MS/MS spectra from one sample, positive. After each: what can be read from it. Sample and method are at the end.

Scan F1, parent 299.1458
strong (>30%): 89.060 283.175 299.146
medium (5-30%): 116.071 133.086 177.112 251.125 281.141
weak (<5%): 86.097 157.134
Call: Ion formula probably C13H24NaO6+. A better scan would help confirm this. Confidence 0.52. tR 1.6 min.
Fragment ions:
- 89.060: C4H9O2+
- 133.086: C6H13O3+
- 177.112: C8H17O4+
- 251.125: C12H20NaO4+ (CH4O2 lost)
- 299.146: C13H24NaO6+ precursor

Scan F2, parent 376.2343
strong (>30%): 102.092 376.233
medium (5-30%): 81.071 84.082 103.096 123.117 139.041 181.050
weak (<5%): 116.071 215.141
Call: Tentative formulas, best first: C18H34NO7+ 0.13. Small ions: 123.117 C9H15+, 102.092 C5H12NO+. tR 1.6 min.

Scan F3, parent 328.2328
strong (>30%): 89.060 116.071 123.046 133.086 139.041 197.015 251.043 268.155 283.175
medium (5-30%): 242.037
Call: Ion formula probably C14H34NO7+. A better scan would help confirm this. Confidence 0.87. tR 1.7 min.
Fragment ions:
- 89.060: C4H9O2+
- 133.086: C6H13O3+
- 283.175: C12H27O7+ (C2H7N lost)

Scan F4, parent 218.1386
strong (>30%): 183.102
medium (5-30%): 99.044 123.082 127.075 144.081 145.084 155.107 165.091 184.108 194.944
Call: Composition C10H20NO4+; not identified further. A better scan would help confirm this. Confidence 0.98. tR 1.7 min.
Fragment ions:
- 99.044: C5H7O2+
- 127.075: C7H11O2+ (C3H9NO2 lost)
- 155.107: C9H15O2+ (CH5NO2 lost)
- 165.091: C10H13O2+ (2 H2O + NH3 lost)
- 183.102: C10H15O3+ (H2O + NH3 lost)

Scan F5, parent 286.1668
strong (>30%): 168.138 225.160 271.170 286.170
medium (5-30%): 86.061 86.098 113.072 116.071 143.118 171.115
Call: Small ions: 116.071 C5H10NO2+, 86.061 C4H8NO+. tR 1.7 min.

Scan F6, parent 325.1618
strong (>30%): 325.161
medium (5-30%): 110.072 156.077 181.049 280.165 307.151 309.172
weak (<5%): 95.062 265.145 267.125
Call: C15H26NaO6+; most likely C15H26O6 as [M+Na]+. No structure assigned. A better scan would help confirm this. Confidence 0.75. tR 1.7 min.
Fragment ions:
- 265.145: C15H21O4+ (H5NaO2 lost)
- 307.151: C15H24NaO5+ (H2O lost)
- 325.161: C15H26NaO6+ precursor

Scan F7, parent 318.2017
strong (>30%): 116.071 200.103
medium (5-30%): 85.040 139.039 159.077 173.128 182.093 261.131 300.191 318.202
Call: Ion formula probably C14H28N3O5+. Confidence 0.61. tR 1.7 min.
Fragment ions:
- 85.040: C3H5N2O+
- 116.071: C5H10NO2+
- 139.039: C7H7O3+
- 159.077: C6H11N2O3+
- 173.128: C8H17N2O2+
- 200.103: C8H14N3O3+
- 300.191: C14H26N3O4+ (H2O lost)
- 318.202: C14H28N3O5+ precursor

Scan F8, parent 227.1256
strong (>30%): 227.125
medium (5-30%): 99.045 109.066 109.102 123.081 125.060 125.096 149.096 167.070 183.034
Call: Unknown. tR 1.7 min.

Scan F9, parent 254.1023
strong (>30%): 136.076 208.097
medium (5-30%): 123.044 137.079 165.055 182.084 194.115 195.100 209.100 237.112
Call: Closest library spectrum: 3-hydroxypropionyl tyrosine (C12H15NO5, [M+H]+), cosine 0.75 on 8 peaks; too weak to name it. Tentative formulas, best first: C12H16NO5+ 0.89. The first would be C12H15NO5 as [M+H]+. Assuming C12H16NO5+: main product ions: 208.097 C11H14NO3+, 165.055 C9H9O3+, 136.076 C8H10NO+, 123.044 C7H7O2+. Mass differences fit CH2O2 to 208.097. tR 1.7 min.

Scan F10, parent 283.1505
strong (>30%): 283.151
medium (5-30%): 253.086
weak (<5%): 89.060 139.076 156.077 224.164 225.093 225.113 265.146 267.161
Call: Ion formula probably C13H24NaO5+. A better scan would help confirm this. tR 1.7 min.

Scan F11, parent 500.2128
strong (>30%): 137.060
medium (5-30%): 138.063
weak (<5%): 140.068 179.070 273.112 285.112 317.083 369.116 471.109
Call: [M+NH4]+ of C23H30O11; a weak lead is COc1cc(C(CO)C(O)c2ccc(OC3OC(CO)C(O)C(O)C3O)c(OC)c2)ccc1O or something close to it. Confidence 0.51. tR 1.7 min.
Fragment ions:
- 137.060: C8H9O2+
Possible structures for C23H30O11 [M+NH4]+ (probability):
- Hovetrichoside A, COc1cc(C(CO)C(OC2OC(CO)C(O)C(O)C2O)c2ccc(O)c(OC)c2)ccc1O (0.12)
- COc1cc(C(CO)C(O)c2ccc(OC3OC(CO)C(O)C(O)C3O)c(OC)c2)ccc1O (0.11)
- none of these (0.77)

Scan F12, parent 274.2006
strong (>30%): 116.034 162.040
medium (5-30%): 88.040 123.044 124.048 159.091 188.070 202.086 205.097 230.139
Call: Ion formula probably C14H28NO4+. A better scan would help confirm this. Confidence 0.81. tR 1.8 min.
Fragment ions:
- 88.040: C3H6NO2+
- 116.034: C4H6NO3+
- 123.044: C7H7O2+
- 230.139: C11H20NO4+ (C3H8 lost)

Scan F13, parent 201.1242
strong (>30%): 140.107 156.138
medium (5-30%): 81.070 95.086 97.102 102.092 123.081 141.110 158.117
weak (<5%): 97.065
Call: Ion formula probably C9H17N2O3+. A better scan would help confirm this. Confidence 0.78. tR 1.8 min.
Fragment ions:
- 81.070: C6H9+
- 95.086: C7H11+
- 97.065: C6H9O+
- 97.102: C7H13+
- 102.092: C5H12NO+ (C4H5NO2 lost)
- 123.081: C8H11O+ (CH6N2O2 lost)
- 140.107: C8H14NO+ (CH3NO2 lost)
- 158.117: C8H16NO2+ (HNCO lost)

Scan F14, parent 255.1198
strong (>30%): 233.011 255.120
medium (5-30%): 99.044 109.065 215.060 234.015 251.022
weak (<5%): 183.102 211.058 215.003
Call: Ion formula probably C11H20NaO5+. Another ion of the same compound would help confirm this. Much of the strong signal is not assigned to this ion. tR 1.8 min.

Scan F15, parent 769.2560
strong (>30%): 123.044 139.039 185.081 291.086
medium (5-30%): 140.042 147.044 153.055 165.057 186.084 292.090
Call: Ion formula probably C35H45O19+. Confidence 0.67. tR 1.8 min.
Fragment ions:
- 123.044: C7H7O2+
- 139.039: C7H7O3+
- 147.044: C9H7O2+
- 153.055: C8H9O3+
- 185.081: C9H13O4+
- 291.086: C15H15O6+

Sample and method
Listed for the study as a whole: Homo sapiens, environmental samples
Acquired on: Orbitrap (Q-Exactive)
Preparation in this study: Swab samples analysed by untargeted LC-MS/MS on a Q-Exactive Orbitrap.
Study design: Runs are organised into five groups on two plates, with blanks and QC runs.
Material: swab
